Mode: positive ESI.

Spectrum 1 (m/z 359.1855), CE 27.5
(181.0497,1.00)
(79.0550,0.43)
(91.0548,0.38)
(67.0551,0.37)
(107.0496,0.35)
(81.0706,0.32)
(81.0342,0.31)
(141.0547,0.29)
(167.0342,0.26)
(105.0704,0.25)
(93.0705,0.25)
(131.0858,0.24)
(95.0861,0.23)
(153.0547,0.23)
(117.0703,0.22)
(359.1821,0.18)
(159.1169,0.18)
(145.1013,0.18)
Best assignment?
Ion C21H27O5+, likely [M+H]+ of C21H26O5; structure open. Class: Organooxygen compounds.
Structure candidates for C21H26O5 [M+H]+, most likely first: 16% COc1cc(O)c(C(=O)CCCCCCC=Cc2ccco2)c(OC)c1 (in silico) | 84% something else
Assigned peaks: 67.0551 C5H7+ | 79.0550 C6H7+ | 81.0342 C5H5O+ | 81.0706 C6H9+ | 91.0548 C7H7+ | 93.0705 C7H9+ | 95.0861 C7H11+ | 105.0704 C8H9+ | 107.0496 C7H7O+ | 117.0703 C9H9+ | 131.0858 C10H11+ | 141.0547 C7H9O3+ | 145.1013 C11H13+ | 153.0547 C8H9O3+ | 159.1169 C12H15+ | 167.0342 C8H7O4+ | 181.0497 C9H9O4+ | 359.1821 C21H27O5+ precursor

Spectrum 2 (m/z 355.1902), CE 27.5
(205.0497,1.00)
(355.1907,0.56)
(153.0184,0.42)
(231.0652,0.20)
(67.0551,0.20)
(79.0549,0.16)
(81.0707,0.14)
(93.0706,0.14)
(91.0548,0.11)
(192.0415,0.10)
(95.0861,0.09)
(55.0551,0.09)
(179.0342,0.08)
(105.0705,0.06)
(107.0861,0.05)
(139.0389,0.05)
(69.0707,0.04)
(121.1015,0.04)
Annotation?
Ion C22H27O4+, likely [M+H]+ of C22H26O4; structure open.
Structure candidates for C22H26O4 [M+H]+, most likely first: 14% CCC=CCC=CCC=CCCCc1cc(=O)c2c(O)cc(O)cc2o1 (in silico) | 86% something else
Assigned peaks: 55.0551 C4H7+ | 67.0551 C5H7+ | 69.0707 C5H9+ | 79.0549 C6H7+ | 81.0707 C6H9+ | 91.0548 C7H7+ | 93.0706 C7H9+ | 95.0861 C7H11+ | 105.0705 C8H9+ | 107.0861 C8H11+ | 121.1015 C9H13+ | 139.0389 C7H7O3+ | 153.0184 C7H5O4+ | 179.0342 C9H7O4+ | 205.0497 C11H9O4+ | 231.0652 C13H11O4+ | 355.1907 C22H27O4+ precursor

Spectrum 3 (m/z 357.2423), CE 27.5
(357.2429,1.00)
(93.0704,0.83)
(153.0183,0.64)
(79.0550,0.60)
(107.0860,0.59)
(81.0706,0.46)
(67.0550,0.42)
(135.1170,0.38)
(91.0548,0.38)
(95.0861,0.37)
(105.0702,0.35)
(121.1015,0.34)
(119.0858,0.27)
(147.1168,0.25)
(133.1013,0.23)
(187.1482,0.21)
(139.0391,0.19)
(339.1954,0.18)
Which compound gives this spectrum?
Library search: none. No formula scored well. Fragments with one fitting formula: 147.1168 C11H15+, 139.0391 C7H7O3+, 135.1170 C10H15+, 133.1013 C10H13+, 121.1015 C9H13+, 119.0858 C9H11+, 107.0860 C8H11+, 105.0702 C8H9+, 95.0861 C7H11+, 93.0704 C7H9+, 91.0548 C7H7+. Commonly read as 91.0548 (benzyl or tropylium), though other structures fit.

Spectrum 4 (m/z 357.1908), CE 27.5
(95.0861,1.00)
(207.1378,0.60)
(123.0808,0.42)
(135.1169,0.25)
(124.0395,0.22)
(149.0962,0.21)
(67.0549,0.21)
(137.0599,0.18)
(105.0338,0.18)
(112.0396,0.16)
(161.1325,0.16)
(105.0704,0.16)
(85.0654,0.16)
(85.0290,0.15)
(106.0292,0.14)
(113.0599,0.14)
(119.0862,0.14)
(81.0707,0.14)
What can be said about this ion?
Tentative composition C18H29O7+.
Assigned peaks: 67.0549 C5H7+ | 81.0707 C6H9+ | 85.0290 C4H5O2+ | 85.0654 C5H9O+ | 95.0861 C7H11+ | 105.0338 C7H5O+ | 105.0704 C8H9+ | 113.0599 C6H9O2+ | 119.0862 C9H11+ | 123.0808 C8H11O+ | 135.1169 C10H15+ | 137.0599 C8H9O2+ | 149.0962 C10H13O+ | 161.1325 C12H17+ | 207.1378 C13H19O2+

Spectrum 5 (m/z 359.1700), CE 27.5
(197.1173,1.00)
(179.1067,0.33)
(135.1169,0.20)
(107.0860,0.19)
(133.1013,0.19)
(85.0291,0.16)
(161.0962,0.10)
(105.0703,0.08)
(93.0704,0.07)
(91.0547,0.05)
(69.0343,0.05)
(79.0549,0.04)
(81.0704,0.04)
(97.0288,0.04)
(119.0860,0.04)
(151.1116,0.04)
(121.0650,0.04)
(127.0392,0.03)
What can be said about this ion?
Tentatively CC1(C)CC(OC2OC(CO)C(O)C(O)C2O)CC2(C)OC(=O)C=C12 or a related isomer (C17H26O8, [M+H]+). Class: Organooxygen compounds.
Structure candidates for C17H26O8 [M+H]+, most likely first: 60% CC1(C)CC(OC2OC(CO)C(O)C(O)C2O)CC2(C)OC(=O)C=C12 | 40% something else
Assigned peaks: 69.0343 C4H5O+ | 79.0549 C6H7+ | 85.0291 C4H5O2+ | 91.0547 C7H7+ | 93.0704 C7H9+ | 105.0703 C8H9+ | 107.0860 C8H11+ | 133.1013 C10H13+ | 135.1169 C10H15+ | 161.0962 C11H13O+ | 179.1067 C11H15O2+ | 197.1173 C11H17O3+

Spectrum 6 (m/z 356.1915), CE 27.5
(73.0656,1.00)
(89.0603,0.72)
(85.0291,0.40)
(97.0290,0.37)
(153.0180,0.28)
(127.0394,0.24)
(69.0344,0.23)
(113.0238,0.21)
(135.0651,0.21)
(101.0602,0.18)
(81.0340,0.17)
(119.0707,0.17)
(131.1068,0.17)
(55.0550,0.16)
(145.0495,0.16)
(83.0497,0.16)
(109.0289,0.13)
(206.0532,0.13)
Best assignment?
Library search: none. No formula scored well. Fragments with one fitting formula: 145.0495 C6H9O4+, 131.1068 C7H15O2+, 127.0394 C6H7O3+, 119.0707 C5H11O3+, 113.0238 C5H5O3+, 109.0289 C6H5O2+, 101.0602 C5H9O2+, 97.0290 C5H5O2+, 89.0603 C4H9O2+, 83.0497 C5H7O+, 81.0340 C5H5O+. Commonly read as 89.0603 (polyethylene glycol unit), though other structures fit.

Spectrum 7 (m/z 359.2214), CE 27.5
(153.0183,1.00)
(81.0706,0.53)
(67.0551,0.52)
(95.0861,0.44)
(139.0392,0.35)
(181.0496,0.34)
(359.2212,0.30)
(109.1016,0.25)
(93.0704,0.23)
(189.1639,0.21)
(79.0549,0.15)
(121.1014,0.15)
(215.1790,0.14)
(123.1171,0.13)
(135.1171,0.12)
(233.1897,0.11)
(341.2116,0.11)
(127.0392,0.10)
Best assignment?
Ion C22H31O4+, likely [M+H]+ of C22H30O4; structure open.
Structure candidates for C22H30O4 [M+H]+, most likely first: 14% CCC=CCC=CCC=CCCCCCC(=O)c1c(O)cc(O)cc1O (in silico) | 86% something else
Assigned peaks: 67.0551 C5H7+ | 79.0549 C6H7+ | 81.0706 C6H9+ | 93.0704 C7H9+ | 95.0861 C7H11+ | 109.1016 C8H13+ | 121.1014 C9H13+ | 123.1171 C9H15+ | 127.0392 C6H7O3+ | 135.1171 C10H15+ | 139.0392 C7H7O3+ | 153.0183 C7H5O4+ | 181.0496 C9H9O4+ | 189.1639 C14H21+ | 215.1790 C16H23+ | 233.1897 C16H25O+ | 341.2116 C22H29O3+ | 359.2212 C22H31O4+ precursor

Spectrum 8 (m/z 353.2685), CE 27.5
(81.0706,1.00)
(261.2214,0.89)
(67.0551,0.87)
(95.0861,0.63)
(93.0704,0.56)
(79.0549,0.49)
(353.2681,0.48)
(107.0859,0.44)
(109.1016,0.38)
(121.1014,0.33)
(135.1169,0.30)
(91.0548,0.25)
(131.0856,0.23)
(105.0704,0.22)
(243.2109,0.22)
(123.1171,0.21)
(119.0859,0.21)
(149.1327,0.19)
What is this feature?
A weak lead: MG 18:3, C21H36O4, [M+H]+.
Assigned peaks: 67.0551 C5H7+ | 79.0549 C6H7+ | 81.0706 C6H9+ | 91.0548 C7H7+ | 93.0704 C7H9+ | 95.0861 C7H11+ | 105.0704 C8H9+ | 107.0859 C8H11+ | 109.1016 C8H13+ | 119.0859 C9H11+ | 121.1014 C9H13+ | 123.1171 C9H15+ | 131.0856 C10H11+ | 135.1169 C10H15+ | 149.1327 C11H17+ | 243.2109 C18H27+ | 261.2214 C18H29O+ | 353.2681 C21H37O4+ precursor

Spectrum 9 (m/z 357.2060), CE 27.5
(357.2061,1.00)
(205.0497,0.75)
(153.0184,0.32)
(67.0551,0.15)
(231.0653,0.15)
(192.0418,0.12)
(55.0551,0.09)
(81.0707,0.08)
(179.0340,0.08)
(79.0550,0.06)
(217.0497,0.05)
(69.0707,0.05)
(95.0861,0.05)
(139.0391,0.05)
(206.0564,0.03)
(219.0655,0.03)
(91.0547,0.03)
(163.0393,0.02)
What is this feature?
Tentative composition C22H29O4+.
Structure candidates for C22H28O4 [M+H]+, most likely first: 6% CC(C)=CCCC(C)=CCCC1(C)C=Cc2c(O)cc(O)c(C=O)c2O1 | 4% COc1cc2cc(C(=O)CCC=C(C)CCC=C(C)C)oc2cc1OC | 3% CC(C)=CCCC(C)=CCCC1(C)CC(=O)c2cc(C(=O)O)ccc2O1 | 87% something else
Assigned peaks: 55.0551 C4H7+ | 67.0551 C5H7+ | 69.0707 C5H9+ | 79.0550 C6H7+ | 81.0707 C6H9+ | 95.0861 C7H11+ | 139.0391 C7H7O3+ | 153.0184 C7H5O4+ | 179.0340 C9H7O4+ | 192.0418 C10H8O4+• | 205.0497 C11H9O4+ | 217.0497 C12H9O4+ | 219.0655 C12H11O4+ | 231.0653 C13H11O4+ | 357.2061 C22H29O4+ precursor

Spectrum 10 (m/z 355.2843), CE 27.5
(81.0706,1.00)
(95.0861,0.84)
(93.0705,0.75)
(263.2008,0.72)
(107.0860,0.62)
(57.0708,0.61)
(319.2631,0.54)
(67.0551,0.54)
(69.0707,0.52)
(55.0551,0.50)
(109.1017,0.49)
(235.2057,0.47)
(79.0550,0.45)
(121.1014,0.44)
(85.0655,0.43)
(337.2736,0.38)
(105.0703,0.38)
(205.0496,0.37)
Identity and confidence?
Ion C21H39O4+, likely [M+H]+ of C21H38O4; structure open.
Structure candidates for C21H38O4 [M+H]+, most likely first: 15% CCCCCC(C)(O)CCC1CCC(=O)C1CCCCCCC(=O)O | 4% Rioprostil, CCCCC(C)(O)CC=CC1C(O)CC(=O)C1CCCCCCCO | 81% something else
Assigned peaks: 55.0551 C4H7+ | 57.0708 C4H9+ | 67.0551 C5H7+ | 69.0707 C5H9+ | 79.0550 C6H7+ | 81.0706 C6H9+ | 85.0655 C5H9O+ | 93.0705 C7H9+ | 95.0861 C7H11+ | 105.0703 C8H9+ | 107.0860 C8H11+ | 109.1017 C8H13+ | 121.1014 C9H13+ | 235.2057 C16H27O+ | 319.2631 C21H35O2+ | 337.2736 C21H37O3+

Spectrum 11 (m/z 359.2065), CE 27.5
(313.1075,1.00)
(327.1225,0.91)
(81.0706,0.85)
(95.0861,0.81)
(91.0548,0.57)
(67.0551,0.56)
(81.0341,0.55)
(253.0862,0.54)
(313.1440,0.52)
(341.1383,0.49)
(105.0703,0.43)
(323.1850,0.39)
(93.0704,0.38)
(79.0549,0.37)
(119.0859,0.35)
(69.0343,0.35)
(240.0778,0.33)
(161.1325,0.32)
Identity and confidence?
Tentative composition C18H31O7+.
Structure candidates for C18H30O7 [M+H]+, most likely first: 10% CC12CCCC3(OC4OC(CO)C(O)C(O)C4O)CC1C(O)CC32C | 90% something else
Assigned peaks: 67.0551 C5H7+ | 69.0343 C4H5O+ | 79.0549 C6H7+ | 81.0341 C5H5O+ | 81.0706 C6H9+ | 91.0548 C7H7+ | 93.0704 C7H9+ | 95.0861 C7H11+ | 105.0703 C8H9+ | 119.0859 C9H11+ | 161.1325 C12H17+ | 323.1850 C18H27O5+

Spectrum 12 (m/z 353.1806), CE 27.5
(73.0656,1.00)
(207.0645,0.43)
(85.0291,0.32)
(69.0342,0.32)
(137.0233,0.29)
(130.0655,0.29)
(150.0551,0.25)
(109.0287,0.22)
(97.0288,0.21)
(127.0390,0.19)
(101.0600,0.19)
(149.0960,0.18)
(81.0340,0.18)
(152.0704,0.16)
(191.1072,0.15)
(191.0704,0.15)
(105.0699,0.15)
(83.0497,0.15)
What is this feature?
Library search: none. No formula scored well. Fragments with one fitting formula: 152.0704 C8H10NO2+, 149.0960 C10H13O+, 137.0233 C7H5O3+, 130.0655 C9H8N+, 127.0390 C6H7O3+, 109.0287 C6H5O2+, 105.0699 C8H9+, 101.0600 C5H9O2+, 97.0288 C5H5O2+, 83.0497 C5H7O+, 81.0340 C5H5O+. Commonly read as 130.0655 (indole methylene), though other structures fit.

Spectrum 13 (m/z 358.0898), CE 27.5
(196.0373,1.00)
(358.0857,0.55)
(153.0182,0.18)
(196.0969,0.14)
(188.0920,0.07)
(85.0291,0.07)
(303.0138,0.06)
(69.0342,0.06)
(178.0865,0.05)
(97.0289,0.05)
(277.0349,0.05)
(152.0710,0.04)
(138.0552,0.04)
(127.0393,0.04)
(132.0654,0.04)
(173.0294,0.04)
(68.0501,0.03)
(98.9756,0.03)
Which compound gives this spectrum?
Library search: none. Tentative formulas, best first: C11H21NO10P+, score 0.49; C16H17NNaO7+, score 0.21; C13H21KNO8+, score 0.13. Mass differences fit C6H10O5 to 196.0373. Fragments with one fitting formula: 153.0182 C7H5O4+.

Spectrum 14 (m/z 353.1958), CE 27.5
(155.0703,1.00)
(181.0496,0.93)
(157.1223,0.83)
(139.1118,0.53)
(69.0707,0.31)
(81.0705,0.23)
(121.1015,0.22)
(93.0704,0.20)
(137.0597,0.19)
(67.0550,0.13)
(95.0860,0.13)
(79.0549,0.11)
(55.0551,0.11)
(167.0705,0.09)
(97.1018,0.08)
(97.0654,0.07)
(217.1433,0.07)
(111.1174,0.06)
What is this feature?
Tentative composition C19H29O6+.
Assigned peaks: 55.0551 C4H7+ | 67.0550 C5H7+ | 69.0707 C5H9+ | 79.0549 C6H7+ | 81.0705 C6H9+ | 93.0704 C7H9+ | 95.0860 C7H11+ | 97.0654 C6H9O+ | 97.1018 C7H13+ | 111.1174 C8H15+ | 121.1015 C9H13+ | 137.0597 C8H9O2+ | 139.1118 C9H15O+ | 155.0703 C8H11O3+ | 157.1223 C9H17O2+ | 167.0705 C9H11O3+ | 181.0496 C9H9O4+ | 217.1433 C11H21O4+

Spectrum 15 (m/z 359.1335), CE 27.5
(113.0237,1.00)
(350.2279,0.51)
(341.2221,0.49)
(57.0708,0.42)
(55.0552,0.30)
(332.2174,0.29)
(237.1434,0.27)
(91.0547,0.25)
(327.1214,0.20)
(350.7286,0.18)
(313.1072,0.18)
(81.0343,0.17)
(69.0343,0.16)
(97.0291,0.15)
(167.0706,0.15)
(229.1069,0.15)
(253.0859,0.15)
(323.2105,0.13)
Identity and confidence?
Tentative composition C16H23O9+.
Assigned peaks: 55.0552 C4H7+ | 57.0708 C4H9+ | 69.0343 C4H5O+ | 81.0343 C5H5O+ | 91.0547 C7H7+ | 97.0291 C5H5O2+ | 113.0237 C5H5O3+ | 167.0706 C9H11O3+ | 229.1069 C11H17O5+

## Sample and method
Source given for the study: Syzygium hancei
Mass spectrometer: Q Exactive
Data set: Reference metabolome of Syzygium hancei, several tissues, redundant spectra removed
